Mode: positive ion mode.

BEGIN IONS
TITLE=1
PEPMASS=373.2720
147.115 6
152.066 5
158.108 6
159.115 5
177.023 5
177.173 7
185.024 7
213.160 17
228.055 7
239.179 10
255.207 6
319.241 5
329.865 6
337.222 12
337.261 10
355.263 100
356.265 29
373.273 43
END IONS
Ion formula probably C24H37O3+. Class: Steroids and steroid derivatives. (p = 0.68). It comes off at 286 s.
Assigned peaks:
  159.115: C12H15+
  239.179: C18H23+
  319.241: C24H31+ loss of 3 H2O
  355.263: C24H35O2+ loss of H2O
  373.273: precursor

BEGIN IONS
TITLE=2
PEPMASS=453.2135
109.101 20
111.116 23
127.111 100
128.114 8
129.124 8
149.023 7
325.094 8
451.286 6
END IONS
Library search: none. Candidate ion formulas, none certain: C24H29N4O5+ 0.15. By mass alone: 111.116 C8H15+, 109.101 C8H13+. It comes off at 236 s.

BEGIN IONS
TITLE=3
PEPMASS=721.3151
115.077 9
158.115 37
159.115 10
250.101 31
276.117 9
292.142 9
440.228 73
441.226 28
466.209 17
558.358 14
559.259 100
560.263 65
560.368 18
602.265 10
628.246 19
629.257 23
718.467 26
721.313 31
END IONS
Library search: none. No formula scored well. Losses from the precursor: C6H10O5 to 559.259. It comes off at 285 s.

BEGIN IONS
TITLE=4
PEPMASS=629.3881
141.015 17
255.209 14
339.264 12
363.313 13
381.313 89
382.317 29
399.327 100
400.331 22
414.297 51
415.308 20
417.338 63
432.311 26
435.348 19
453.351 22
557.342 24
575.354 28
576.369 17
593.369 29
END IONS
C33H57O11+; most likely C33H56O11 as [M+H]+. No structure assigned. It comes off at 270 s.

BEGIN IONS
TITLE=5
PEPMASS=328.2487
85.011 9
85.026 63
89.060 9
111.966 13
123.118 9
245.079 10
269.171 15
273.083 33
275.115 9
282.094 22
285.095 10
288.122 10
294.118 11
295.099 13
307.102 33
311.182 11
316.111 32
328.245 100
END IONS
Ion formula probably C18H34NO4+. Much of the strong signal is not assigned to this ion. It comes off at 274 s.

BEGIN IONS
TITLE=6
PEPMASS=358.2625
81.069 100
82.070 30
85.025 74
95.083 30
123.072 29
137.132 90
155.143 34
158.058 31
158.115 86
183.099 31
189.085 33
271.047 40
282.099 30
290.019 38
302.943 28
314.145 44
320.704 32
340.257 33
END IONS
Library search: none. No formula scored well. By mass alone: 155.143 C10H19O+, 137.132 C10H17+. It comes off at 266 s.

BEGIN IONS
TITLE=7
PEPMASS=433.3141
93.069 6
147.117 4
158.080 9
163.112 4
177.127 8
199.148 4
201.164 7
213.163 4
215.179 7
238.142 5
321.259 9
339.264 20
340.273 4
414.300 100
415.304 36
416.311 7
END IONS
The ion is C23H45O7+. May be an in-source fragment. It comes off at 290 s.

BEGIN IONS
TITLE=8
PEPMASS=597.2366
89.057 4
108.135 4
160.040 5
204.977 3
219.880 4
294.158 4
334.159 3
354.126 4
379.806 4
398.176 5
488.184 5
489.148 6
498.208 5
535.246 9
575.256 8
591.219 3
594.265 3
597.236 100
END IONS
The ion is C33H35FN2NaO6+. Class: Pyrroles. This ion alone may not settle the call. (p = 0.98). It comes off at 274 s.
Assigned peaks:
  160.040: C6H7FNO3+
  498.208: C31H29FNO4+ loss of C2H6NNaO2
  597.236: precursor

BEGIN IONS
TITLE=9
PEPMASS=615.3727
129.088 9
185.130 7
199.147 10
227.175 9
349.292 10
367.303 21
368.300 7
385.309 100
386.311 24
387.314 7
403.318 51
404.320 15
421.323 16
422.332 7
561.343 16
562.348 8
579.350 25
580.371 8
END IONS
Ion formula probably C32H55O11+. A better scan would help confirm this. (p = 0.83). It comes off at 259 s.
Assigned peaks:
  199.147: C15H19+
  349.292: C19H41O5+
  385.309: C26H41O2+
  403.318: C26H43O3+
  561.343: C32H49O8+ loss of 3 H2O
  579.350: C32H51O9+ loss of 2 H2O

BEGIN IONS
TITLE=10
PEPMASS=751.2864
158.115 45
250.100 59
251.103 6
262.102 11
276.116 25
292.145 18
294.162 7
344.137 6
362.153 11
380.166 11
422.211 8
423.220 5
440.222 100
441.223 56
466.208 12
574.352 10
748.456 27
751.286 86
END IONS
C39H44FN2O12+; most likely C39H43FN2O12 as [M+H]+. No structure assigned. (p = 0.75). It comes off at 238 s.
Assigned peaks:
  262.102: C18H13FN+
  276.116: C16H17FO3+•
  751.286: precursor
Candidates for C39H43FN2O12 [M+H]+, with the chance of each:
  CC(C)c1c(C(=O)Nc2ccc(OC3OC(C(=O)O)C(O)C(O)C3O)cc2)c(-c2ccccc2)c(-c2ccc(F)cc2)n1CCC(O)CC(O)CC(=O)O (in silico) (0.08)
  CC(C)c1c(C(=O)Nc2ccc(O)cc2)c(-c2ccccc2)c(-c2ccc(F)cc2)n1CCC(O)CC(O)CC(=O)OC1OC(C(=O)O)C(O)C(O)C1O (in silico) (0.03)
  not listed (0.89)

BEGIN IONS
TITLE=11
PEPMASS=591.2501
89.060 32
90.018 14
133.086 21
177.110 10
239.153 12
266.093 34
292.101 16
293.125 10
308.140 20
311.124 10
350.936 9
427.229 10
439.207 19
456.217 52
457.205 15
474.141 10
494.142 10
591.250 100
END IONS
Ion formula probably C33H36FN2O7+. (p = 0.58). It comes off at 243 s.
Assigned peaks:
  90.018: C2H4NO3+
  239.153: C16H19N2+
  439.207: C30H28FO2+
  457.205: C32H26FN2+
  474.141: C26H22N2O7+•
  591.250: precursor

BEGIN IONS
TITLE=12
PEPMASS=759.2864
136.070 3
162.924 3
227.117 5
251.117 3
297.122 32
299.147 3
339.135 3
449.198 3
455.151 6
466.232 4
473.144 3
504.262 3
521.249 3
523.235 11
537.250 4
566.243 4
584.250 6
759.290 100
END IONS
Ion formula probably C39H43N4O12+. Class: Tetrapyrroles and derivatives. A better scan would help confirm this. (p = 0.77). It comes off at 264 s.
Assigned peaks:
  227.117: C14H15N2O+
  251.117: C16H15N2O+
  297.122: C17H17N2O3+
  466.232: C26H32N3O5+
  504.262: C33H34N3O2+
  566.243: C37H32N3O3+
  759.290: precursor

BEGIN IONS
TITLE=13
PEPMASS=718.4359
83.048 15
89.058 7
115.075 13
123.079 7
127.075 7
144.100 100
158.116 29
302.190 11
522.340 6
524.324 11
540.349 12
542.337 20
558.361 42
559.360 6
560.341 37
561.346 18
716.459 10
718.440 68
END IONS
C36H64NO13+; most likely C36H63NO13 as [M+H]+. No structure assigned. It comes off at 252 s.

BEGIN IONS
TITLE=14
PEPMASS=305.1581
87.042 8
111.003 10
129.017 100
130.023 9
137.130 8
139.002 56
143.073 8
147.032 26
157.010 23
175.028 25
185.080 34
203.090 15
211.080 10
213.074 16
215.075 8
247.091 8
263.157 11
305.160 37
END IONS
Ion formula probably C14H25O7+. A better scan would help confirm this. Much of the strong signal is not assigned to this ion. It comes off at 280 s.

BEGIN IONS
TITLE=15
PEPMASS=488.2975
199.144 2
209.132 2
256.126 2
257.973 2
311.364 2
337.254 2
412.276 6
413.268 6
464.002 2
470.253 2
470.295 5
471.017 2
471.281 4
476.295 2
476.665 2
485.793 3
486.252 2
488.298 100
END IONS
Ion formula probably C26H43NNaO6+. It comes off at 261 s.

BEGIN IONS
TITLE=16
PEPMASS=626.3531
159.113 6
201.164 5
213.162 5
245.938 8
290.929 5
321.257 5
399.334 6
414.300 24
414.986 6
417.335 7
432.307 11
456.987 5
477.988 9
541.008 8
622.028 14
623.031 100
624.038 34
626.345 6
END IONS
C32H52NO11+; most likely C32H51NO11 as [M+H]+. No structure assigned. Much of the strong signal is not assigned to this ion. It comes off at 264 s.

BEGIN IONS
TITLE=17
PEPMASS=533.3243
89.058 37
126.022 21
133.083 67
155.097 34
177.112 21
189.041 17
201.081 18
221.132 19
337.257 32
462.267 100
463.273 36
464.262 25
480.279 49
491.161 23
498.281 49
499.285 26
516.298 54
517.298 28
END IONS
[M+NH4]+ of C26H45NO7S; probably Taurocholic acid, CC(CCC(=O)NCCS(=O)(=O)O)C1CCC2C3C(O)CC4CC(O)CCC4(C)C3CC(O)C12C or a near isomer. Class: Steroids and steroid derivatives. (p = 0.82). It comes off at 237 s.
Assigned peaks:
  126.022: C2H8NO3S+
  189.041: C10H7NO3+•
  462.267: C26H40NO4S+ loss of H9NO3
  480.279: C26H42NO5S+ loss of 2 H2O + NH3
  499.285: C25H43N2O6S+ loss of CH6O
  516.298: C26H46NO7S+ loss of NH3
Candidates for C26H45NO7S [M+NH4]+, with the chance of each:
  CC(CCC(=O)NCCS(=O)(=O)O)C1CCC2C3(O)CCC4CC(O)CCC4(C)C3CC(O)C12C (0.16)
  Taurocholic acid, CC(CCC(=O)NCCS(=O)(=O)O)C1CCC2C3C(O)CC4CC(O)CCC4(C)C3CC(O)C12C (0.15)
  CC1CC(O)CC2CC(O)C3C(CC(O)C4(C)C(C(C)CCC(=O)NCCS(=O)(=O)O)CCC34)C12 (0.09)
  CC(CCC(=O)NCCS(=O)(=O)O)C1CCC2C3CC(O)C4CC(O)CCC4(C)C3CC(O)C12C (0.04)
  not listed (0.56)

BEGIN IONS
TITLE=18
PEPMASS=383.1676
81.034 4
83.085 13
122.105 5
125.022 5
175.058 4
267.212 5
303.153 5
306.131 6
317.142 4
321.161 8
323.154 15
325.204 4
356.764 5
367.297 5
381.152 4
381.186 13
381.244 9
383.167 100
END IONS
Ion formula probably C17H28NaO8+. A better scan would help confirm this. It comes off at 282 s.

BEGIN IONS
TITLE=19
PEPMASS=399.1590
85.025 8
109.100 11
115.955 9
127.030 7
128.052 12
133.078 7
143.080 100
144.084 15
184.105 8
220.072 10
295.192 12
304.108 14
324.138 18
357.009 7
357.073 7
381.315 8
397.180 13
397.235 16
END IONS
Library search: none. No formula scored well. It comes off at 250 s.

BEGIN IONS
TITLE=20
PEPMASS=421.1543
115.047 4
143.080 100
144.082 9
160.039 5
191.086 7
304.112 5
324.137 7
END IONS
Tentatively Losartan Carboxaldehyde, CCCCc1nc(Cl)c(C=O)n1Cc1ccc(-c2ccccc2-c2nn[nH]n2)cc1 (C22H21ClN6O, [M+H]+). A better scan would help confirm this. (p = 0.52). It comes off at 242 s.
Assigned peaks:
  191.086: C15H11+
Candidates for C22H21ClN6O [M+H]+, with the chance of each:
  Losartan Carboxaldehyde, CCCCc1nc(Cl)c(C=O)n1Cc1ccc(-c2ccccc2-c2nn[nH]n2)cc1 (0.52)
  not listed (0.48)

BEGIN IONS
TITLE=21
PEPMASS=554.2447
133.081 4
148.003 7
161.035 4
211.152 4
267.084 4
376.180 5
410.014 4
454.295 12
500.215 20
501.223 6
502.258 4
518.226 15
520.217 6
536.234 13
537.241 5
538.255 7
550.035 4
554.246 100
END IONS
Ion formula probably C30H34F2N3O5+. A better scan would help confirm this. (p = 0.74). It comes off at 240 s.
Assigned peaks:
  133.081: C7H11F2+
  161.035: C5H6FN2O3+
  500.215: C30H28F2N3O2+ loss of 3 H2O
  518.226: C30H30F2N3O3+ loss of 2 H2O
  520.217: C30H30F2N2O4+•
  536.234: C30H32F2N3O4+ loss of H2O
  537.241: C30H33F2N3O4+•
  554.246: precursor
Candidates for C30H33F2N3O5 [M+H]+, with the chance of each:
  Cc1ccc(NC(=O)c2ccnc(C(C)(F)F)c2)cc1-c1cc2c(c(C3CCOCC3)c1)NC(O)C(C)(CO)O2 (0.10)
  not listed (0.90)

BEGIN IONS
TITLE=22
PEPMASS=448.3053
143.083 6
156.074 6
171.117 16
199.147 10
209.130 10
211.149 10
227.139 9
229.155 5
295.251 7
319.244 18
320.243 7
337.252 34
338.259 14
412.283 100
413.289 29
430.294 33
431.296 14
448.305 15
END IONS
Tentatively glycocholic acid, CC(CCC(=O)NCC(=O)O)C1CCC2C3C(O)CC4CC(O)CCC4(C)C3CC(O)C12C (C26H43NO6, [M+H-H2O]+). Class: Steroids and steroid derivatives. (p = 0.61). It comes off at 262 s.
Assigned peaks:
  171.117: C13H15+
  199.147: C15H19+
  320.243: C16H34NO5+
  337.252: C24H33O+
  338.259: C24H34O+•
  412.283: C26H38NO3+ loss of 2 H2O
  430.294: C26H40NO4+ loss of H2O
  448.305: precursor
Candidates, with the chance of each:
  glycocholic acid, CC(CCC(=O)NCC(=O)O)C1CCC2C3C(O)CC4CC(O)CCC4(C)C3CC(O)C12C as [M+H-H2O]+ (0.61)
  7-oxo-glycolithocholate, CC(CCC(=O)NCC(=O)O)C1CCC2C3C(=O)CC4CC(O)CCC4(C)C3CCC12C as [M+H]+ (0.07)
  not listed (0.32)

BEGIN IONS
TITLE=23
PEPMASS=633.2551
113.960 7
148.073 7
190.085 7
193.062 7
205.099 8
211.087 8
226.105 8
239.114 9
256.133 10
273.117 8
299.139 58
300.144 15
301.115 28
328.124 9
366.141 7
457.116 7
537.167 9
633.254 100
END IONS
Ion formula probably C33H37N4O9+. The call may need more than this one scan. (p = 0.63). It comes off at 287 s.
Assigned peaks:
  211.087: C13H11N2O+
  239.114: C10H15N4O3+
  256.133: C16H18NO2+
  299.139: C17H19N2O3+
  366.141: C17H22N2O7+•
  457.116: C24H17N4O6+
  537.167: C31H25N2O7+ loss of C2H12N2O2
  633.254: precursor

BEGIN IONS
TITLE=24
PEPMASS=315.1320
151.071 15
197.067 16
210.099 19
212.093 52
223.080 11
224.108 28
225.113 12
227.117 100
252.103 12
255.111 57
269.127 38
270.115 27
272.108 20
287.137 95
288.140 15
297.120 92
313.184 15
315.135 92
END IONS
Ion formula probably C17H19N2O4+. A better scan would help confirm this. (p = 0.78). It comes off at 244 s.
Assigned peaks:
  151.071: C4H11N2O4+
  197.067: C9H11NO4+•
  210.099: C10H14N2O3+•
  212.093: C13H12N2O+•
  224.108: C15H14NO+ loss of C2H5NO3
  227.117: C14H15N2O+ loss of C3H4O3
  252.103: C16H14NO2+ loss of CH5NO2
  255.111: C15H15N2O2+ loss of C2H4O2
  269.127: C16H17N2O2+ loss of CH2O2
  287.137: C16H19N2O3+ loss of CO
  315.135: precursor

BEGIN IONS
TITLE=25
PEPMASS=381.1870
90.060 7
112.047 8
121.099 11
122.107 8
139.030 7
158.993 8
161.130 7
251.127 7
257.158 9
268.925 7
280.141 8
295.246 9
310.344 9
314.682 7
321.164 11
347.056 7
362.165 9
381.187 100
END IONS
Ion formula probably C18H30NaO7+. A better scan would help confirm this. It comes off at 284 s.

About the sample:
Organism: Homo sapiens
Mass spectrometer: maXis
Study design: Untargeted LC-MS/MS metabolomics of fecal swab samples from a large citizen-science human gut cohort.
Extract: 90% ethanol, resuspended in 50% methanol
Clinical group: unhealthy (not otherwise specified)
Material: feces
Project: AmericanGut3K dataset
